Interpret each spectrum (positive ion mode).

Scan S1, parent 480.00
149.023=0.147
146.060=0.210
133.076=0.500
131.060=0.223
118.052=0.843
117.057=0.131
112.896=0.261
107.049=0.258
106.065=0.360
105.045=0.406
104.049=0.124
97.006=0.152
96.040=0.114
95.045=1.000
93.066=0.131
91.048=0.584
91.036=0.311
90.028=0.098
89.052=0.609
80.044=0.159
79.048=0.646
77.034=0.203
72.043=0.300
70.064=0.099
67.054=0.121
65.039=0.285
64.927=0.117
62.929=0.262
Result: Likely inorganic or metal-containing ion. A better scan would help confirm this. (p = 0.78). tR 119 s.

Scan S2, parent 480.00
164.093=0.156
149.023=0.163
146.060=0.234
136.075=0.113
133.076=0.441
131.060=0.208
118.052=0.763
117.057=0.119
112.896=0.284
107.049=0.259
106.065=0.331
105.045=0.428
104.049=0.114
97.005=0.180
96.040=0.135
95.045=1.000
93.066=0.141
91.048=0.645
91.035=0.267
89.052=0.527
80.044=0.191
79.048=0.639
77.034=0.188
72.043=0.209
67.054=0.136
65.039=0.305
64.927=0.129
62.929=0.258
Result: Likely inorganic or metal-containing ion. A better scan would help confirm this. (p = 0.78). tR 118 s.

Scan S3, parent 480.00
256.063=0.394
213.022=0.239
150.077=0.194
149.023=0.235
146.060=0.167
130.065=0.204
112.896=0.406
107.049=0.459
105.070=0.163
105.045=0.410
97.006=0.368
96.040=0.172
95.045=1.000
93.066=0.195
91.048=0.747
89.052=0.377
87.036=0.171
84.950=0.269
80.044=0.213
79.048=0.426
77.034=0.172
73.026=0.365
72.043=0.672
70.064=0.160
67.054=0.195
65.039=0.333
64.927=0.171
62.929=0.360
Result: Likely inorganic or metal-containing ion. A better scan would help confirm this. (p = 0.78). tR 123 s.

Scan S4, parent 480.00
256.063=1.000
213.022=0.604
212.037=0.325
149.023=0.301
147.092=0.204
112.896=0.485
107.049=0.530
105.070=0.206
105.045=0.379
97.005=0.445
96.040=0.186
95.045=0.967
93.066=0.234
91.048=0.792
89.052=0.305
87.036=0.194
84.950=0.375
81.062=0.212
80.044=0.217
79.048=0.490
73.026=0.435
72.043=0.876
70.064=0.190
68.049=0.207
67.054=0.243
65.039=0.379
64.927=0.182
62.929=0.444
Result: Likely inorganic or metal-containing ion. A better scan would help confirm this. (p = 0.78). tR 124 s.

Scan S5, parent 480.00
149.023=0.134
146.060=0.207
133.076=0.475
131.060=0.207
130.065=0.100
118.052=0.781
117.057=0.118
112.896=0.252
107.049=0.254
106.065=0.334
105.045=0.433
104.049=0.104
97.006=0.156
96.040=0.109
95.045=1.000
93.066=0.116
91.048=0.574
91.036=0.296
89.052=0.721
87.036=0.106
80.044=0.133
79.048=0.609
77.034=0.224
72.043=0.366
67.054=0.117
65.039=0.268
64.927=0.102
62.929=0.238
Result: Likely inorganic or metal-containing ion. A better scan would help confirm this. (p = 0.78). tR 120 s.

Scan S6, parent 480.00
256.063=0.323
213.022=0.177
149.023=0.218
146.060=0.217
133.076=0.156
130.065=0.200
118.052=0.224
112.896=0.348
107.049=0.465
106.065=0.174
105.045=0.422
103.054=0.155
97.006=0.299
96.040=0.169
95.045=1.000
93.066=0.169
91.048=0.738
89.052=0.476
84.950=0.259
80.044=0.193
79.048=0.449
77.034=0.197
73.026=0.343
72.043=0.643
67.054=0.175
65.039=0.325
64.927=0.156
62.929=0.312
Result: Likely inorganic or metal-containing ion. A better scan would help confirm this. (p = 0.78). tR 122 s.

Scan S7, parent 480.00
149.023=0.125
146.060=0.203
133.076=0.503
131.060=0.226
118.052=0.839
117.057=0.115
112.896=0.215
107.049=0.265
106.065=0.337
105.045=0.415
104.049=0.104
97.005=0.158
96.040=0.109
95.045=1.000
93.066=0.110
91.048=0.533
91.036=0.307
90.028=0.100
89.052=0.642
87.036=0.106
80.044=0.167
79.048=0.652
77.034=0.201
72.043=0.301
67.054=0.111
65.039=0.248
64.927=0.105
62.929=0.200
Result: Likely inorganic or metal-containing ion. A better scan would help confirm this. (p = 0.78). tR 119 s.

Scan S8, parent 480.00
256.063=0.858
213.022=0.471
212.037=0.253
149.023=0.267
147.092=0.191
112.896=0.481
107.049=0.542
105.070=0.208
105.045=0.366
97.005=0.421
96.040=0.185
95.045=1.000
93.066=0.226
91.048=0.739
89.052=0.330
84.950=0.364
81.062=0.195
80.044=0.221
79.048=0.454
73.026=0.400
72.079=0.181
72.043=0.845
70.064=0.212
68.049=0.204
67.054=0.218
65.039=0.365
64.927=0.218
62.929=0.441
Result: Likely inorganic or metal-containing ion. A better scan would help confirm this. (p = 0.78). tR 124 s.

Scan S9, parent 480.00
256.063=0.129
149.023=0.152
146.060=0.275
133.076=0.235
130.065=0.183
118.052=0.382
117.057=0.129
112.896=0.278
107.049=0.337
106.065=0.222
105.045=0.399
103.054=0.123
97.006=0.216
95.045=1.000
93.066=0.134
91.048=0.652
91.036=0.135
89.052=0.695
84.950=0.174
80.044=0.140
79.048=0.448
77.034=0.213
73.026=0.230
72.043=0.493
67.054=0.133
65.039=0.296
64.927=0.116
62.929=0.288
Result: Likely inorganic or metal-containing ion. A better scan would help confirm this. (p = 0.78). tR 121 s.

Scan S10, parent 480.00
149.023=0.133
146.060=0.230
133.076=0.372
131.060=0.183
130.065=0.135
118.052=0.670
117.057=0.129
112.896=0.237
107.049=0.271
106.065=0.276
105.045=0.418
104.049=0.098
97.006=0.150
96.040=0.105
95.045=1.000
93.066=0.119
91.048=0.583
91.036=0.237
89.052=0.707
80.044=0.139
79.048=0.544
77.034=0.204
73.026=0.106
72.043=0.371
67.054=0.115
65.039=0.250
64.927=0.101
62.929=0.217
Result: Likely inorganic or metal-containing ion. A better scan would help confirm this. (p = 0.78). tR 120 s.

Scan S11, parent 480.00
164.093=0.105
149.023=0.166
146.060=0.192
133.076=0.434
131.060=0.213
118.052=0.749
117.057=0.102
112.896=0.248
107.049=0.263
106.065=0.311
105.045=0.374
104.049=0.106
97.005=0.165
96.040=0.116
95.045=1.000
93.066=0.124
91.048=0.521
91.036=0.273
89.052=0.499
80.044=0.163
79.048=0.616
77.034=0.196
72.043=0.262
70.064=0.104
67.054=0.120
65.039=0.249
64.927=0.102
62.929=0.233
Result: Likely inorganic or metal-containing ion. A better scan would help confirm this. (p = 0.78). tR 118 s.

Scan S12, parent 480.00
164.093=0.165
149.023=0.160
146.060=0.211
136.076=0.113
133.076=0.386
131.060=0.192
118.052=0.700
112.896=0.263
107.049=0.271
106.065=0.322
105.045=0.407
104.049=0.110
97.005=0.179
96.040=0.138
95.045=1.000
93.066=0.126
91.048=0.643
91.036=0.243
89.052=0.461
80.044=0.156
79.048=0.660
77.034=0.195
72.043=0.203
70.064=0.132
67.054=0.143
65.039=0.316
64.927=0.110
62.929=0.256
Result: Likely inorganic or metal-containing ion. A better scan would help confirm this. (p = 0.78). tR 117 s.

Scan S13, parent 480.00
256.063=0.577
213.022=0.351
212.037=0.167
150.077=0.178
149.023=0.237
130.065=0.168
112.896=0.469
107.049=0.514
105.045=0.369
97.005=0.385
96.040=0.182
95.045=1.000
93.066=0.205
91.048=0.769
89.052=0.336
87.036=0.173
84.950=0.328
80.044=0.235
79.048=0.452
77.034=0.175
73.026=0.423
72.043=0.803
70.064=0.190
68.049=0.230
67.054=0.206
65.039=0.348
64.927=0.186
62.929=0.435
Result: Likely inorganic or metal-containing ion. A better scan would help confirm this. (p = 0.78). tR 123 s.

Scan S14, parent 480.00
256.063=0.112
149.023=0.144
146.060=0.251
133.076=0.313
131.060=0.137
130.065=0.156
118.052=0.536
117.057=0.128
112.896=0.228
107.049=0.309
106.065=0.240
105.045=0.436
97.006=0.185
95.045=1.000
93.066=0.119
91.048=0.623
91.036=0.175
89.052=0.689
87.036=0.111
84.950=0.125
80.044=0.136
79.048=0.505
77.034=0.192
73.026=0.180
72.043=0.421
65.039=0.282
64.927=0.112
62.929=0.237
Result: Likely inorganic or metal-containing ion. A better scan would help confirm this. (p = 0.78). tR 121 s.

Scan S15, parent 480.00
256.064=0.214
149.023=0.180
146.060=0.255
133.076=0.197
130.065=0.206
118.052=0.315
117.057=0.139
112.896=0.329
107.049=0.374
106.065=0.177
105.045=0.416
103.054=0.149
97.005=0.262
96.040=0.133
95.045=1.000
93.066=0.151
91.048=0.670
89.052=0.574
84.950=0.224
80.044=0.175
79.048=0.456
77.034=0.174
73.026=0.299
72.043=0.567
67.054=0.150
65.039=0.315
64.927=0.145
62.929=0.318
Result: Likely inorganic or metal-containing ion. A better scan would help confirm this. (p = 0.78). tR 122 s.

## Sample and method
Source given for the study: Water
Study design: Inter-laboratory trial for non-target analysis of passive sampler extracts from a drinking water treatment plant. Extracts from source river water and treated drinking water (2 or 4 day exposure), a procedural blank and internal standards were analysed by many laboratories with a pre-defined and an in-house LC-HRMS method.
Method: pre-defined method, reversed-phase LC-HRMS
Material: river water passive sampler extract
MassIVE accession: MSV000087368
